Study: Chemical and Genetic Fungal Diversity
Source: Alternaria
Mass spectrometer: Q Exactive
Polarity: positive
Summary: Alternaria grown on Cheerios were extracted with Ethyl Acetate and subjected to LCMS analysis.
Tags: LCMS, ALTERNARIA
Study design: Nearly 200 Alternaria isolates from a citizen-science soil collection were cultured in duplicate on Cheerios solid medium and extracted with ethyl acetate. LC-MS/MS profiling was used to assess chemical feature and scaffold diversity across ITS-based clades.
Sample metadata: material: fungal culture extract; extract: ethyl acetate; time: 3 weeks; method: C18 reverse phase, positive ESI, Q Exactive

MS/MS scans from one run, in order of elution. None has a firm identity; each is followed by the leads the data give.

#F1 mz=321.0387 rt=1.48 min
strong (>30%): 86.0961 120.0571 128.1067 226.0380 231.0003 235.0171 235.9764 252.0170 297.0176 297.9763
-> Reads as metal adduct ion. Estimated probability 0.59.

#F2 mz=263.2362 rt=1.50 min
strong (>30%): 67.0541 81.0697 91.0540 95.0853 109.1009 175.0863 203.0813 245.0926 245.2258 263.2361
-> Composition C18H31O+; not identified further. Estimated probability 1.00.
Fragment ions: 263.2361 C18H31O+ precursor | 245.2258 C18H29+ (H2O lost) | 109.1009 C8H13+ | 95.0853 C7H11+ | 91.0540 C7H7+ | 81.0697 C6H9+ | 67.0541 C5H7+

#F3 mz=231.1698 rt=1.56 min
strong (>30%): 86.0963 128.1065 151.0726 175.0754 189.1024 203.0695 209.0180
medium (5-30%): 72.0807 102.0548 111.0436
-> Tentative composition C11H23N2O3+. This scan alone may not settle the call.

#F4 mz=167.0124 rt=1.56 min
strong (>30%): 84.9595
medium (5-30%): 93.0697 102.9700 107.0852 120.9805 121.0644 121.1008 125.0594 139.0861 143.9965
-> Reads as inorganic or metal-containing ion. Estimated probability 0.80.

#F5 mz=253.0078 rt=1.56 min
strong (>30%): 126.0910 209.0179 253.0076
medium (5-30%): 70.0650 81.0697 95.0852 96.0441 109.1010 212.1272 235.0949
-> Precursor loses CO2 to 209.0179.

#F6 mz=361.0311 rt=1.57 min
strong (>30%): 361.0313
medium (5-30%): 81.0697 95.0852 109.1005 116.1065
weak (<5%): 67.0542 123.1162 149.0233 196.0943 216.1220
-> Tentative composition C15H14KO8+. Another ion of the same compound would help confirm this. Estimated probability 0.72.
Fragment ions: 361.0313 C15H14KO8+ precursor | 149.0233 C8H5O3+ | 95.0852 C7H11+ | 81.0697 C6H9+ | 67.0542 C5H7+

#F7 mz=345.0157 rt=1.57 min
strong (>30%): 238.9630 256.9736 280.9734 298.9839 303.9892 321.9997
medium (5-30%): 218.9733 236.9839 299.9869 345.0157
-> Reads as inorganic or metal-containing ion. Estimated probability 0.80.

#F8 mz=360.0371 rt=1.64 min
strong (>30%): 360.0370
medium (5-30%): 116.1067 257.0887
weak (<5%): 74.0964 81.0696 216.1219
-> By mass alone: 116.1067 C6H14NO+, 81.0696 C6H9+, 74.0964 C4H12N+.
